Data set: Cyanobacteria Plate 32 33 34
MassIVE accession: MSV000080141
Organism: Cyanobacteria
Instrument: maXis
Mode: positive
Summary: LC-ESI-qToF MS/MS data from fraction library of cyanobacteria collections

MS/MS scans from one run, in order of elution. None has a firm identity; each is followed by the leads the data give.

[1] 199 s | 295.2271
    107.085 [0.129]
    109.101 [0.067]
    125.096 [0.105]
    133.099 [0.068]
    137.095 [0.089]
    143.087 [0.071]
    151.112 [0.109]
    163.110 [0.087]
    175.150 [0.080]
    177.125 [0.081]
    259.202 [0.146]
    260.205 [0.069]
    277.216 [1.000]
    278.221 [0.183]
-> Ion C18H31O3+, likely [M+H]+ of C18H30O3; structure open. (p = 0.79).
Assigned peaks: m/z 107.085 C8H11+ | m/z 109.101 C8H13+ | m/z 125.096 C8H13O+ | m/z 137.095 C9H13O+ | m/z 151.112 C10H15O+ | m/z 277.216 C18H29O2+ (H2O lost)

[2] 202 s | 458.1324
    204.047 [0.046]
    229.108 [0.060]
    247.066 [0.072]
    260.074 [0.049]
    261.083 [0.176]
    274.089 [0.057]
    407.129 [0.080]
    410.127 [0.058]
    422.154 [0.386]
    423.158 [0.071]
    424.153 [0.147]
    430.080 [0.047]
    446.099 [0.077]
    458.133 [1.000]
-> Precursor loses HCl to 422.154, CH4S to 410.127.

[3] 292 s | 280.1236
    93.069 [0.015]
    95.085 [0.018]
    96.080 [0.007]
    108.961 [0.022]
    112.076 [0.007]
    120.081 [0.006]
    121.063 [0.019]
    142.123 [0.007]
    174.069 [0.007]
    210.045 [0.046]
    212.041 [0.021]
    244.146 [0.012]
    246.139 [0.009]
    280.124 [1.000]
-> Precursor loses HCl to 244.146. By mass alone: 142.123 C8H16NO+.

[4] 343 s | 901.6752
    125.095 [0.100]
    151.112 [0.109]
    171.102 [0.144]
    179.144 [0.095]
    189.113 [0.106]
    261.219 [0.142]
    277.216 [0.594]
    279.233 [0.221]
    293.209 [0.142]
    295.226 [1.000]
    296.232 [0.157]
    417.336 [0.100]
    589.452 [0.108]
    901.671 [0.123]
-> By mass alone: 151.112 C10H15O+.

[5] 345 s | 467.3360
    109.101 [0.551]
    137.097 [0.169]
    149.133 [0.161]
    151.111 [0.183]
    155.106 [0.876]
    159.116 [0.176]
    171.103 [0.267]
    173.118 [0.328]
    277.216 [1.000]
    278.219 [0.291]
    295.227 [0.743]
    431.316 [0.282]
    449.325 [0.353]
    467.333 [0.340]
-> Ion formula probably C27H47O6+. (p = 0.53).
Assigned peaks: m/z 109.101 C8H13+ | m/z 137.097 C9H13O+ | m/z 149.133 C11H17+ | m/z 151.111 C10H15O+ | m/z 155.106 C9H15O2+ | m/z 159.116 C12H15+ | m/z 171.103 C9H15O3+ | m/z 173.118 C9H17O3+ | m/z 277.216 C18H29O2+ | m/z 295.227 C18H31O3+ | m/z 431.316 C27H43O4+ (2 H2O lost) | m/z 449.325 C27H45O5+ (H2O lost) | m/z 467.333 C27H47O6+ (precursor)

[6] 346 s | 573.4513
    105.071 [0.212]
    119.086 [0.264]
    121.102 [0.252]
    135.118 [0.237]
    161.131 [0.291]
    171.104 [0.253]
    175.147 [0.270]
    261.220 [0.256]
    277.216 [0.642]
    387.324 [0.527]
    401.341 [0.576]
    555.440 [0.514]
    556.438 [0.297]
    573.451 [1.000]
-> Ion formula probably C36H61O5+. (p = 0.56).
Assigned peaks: m/z 119.086 C9H11+ | m/z 121.102 C9H13+ | m/z 175.147 C13H19+ | m/z 261.220 C18H29O+ | m/z 277.216 C18H29O2+ | m/z 387.324 C26H43O2+ | m/z 401.341 C27H45O2+ | m/z 555.440 C36H59O4+ (H2O lost) | m/z 573.451 C36H61O5+ (precursor)

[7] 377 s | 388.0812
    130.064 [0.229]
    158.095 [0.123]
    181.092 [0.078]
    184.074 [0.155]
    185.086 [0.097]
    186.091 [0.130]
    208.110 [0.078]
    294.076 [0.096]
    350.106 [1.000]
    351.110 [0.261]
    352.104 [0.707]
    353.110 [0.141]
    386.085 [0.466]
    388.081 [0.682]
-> Precursor loses HCl to 352.104. By mass alone: 130.064 C9H8N+. Possible markers: 130.064 (indole methylene).

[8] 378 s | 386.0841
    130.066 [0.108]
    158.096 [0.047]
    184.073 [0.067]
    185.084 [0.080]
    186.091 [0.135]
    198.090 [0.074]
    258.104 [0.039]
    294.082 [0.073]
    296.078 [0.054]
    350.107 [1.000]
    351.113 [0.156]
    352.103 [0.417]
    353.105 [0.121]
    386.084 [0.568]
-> Ion formula probably C18H17ClN5OS+. (p = 0.54).
Assigned peaks: m/z 130.066 C9H8N+ | m/z 158.096 C11H12N+ | m/z 186.091 C12H12NO+ | m/z 350.107 C18H16N5OS+ (HCl lost) | m/z 386.084 C18H17ClN5OS+ (precursor)

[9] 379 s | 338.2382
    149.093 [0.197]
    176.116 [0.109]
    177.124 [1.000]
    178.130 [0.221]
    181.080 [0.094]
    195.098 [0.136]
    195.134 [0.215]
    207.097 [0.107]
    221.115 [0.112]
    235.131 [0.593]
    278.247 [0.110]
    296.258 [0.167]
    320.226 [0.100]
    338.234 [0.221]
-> Not annotated.

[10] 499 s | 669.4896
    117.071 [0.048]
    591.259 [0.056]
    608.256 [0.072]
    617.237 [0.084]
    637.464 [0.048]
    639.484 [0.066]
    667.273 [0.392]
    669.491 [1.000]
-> Precursor loses CH4O to 637.464. By mass alone: 117.071 C9H9+.

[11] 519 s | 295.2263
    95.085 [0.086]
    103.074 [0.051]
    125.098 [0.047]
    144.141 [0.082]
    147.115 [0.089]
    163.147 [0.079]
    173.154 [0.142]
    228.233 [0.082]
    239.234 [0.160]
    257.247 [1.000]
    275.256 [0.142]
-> By mass alone: 173.154 C10H21O2+, 95.085 C7H11+.

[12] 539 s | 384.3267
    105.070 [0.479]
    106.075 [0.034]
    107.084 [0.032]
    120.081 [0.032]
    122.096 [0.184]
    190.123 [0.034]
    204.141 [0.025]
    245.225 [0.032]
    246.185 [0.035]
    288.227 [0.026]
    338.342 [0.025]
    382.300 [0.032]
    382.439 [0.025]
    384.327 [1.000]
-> Ion C26H42NO+, likely [M+H]+ of C26H41NO; structure open. Class: Fatty Acyls. (p = 0.70).
Assigned peaks: m/z 105.070 C8H9+ | m/z 120.081 C8H10N+ | m/z 122.096 C8H12N+ | m/z 190.123 C12H16NO+ | m/z 245.225 C18H29+ | m/z 246.185 C16H24NO+ | m/z 384.327 C26H42NO+ (precursor)
